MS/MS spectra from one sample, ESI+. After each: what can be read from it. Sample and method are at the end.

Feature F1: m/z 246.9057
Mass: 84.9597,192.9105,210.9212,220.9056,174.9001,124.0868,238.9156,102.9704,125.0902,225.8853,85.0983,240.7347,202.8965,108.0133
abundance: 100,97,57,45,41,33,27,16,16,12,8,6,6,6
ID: Reads as inorganic or metal-containing ion. Estimated probability 0.80. It comes off at 10.5 min.

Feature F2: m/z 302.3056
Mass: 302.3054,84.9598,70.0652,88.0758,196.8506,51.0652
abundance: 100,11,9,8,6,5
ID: Best ion formula, uncertain: C18H40NO2+. It comes off at 5.8 min.

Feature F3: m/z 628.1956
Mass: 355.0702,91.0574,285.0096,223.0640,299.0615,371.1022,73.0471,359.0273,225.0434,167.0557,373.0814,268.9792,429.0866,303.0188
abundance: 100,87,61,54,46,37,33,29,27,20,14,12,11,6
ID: Reads as siloxane background ion. Estimated probability 0.95. It comes off at 7.1 min.

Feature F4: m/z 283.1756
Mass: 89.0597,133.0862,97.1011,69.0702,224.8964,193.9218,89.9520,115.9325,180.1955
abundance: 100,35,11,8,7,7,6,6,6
annotation: C4H9O2+,C6H13O3+,C7H13+,C5H9+,-,-,-,-,-
ID: [M+H]+ of C12H26O7; best candidate, uncertain: Hexaethylene glycol, OCCOCCOCCOCCOCCOCCO. Estimated probability 0.64. It comes off at 7.6 min.
Possible structures for C12H26O7 [M+H]+ (probability): Hexaethylene glycol, OCCOCCOCCOCCOCCOCCO: 64%; none of these: 36%

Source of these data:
Acquired on: Q Exactive
Run type: blank
Method: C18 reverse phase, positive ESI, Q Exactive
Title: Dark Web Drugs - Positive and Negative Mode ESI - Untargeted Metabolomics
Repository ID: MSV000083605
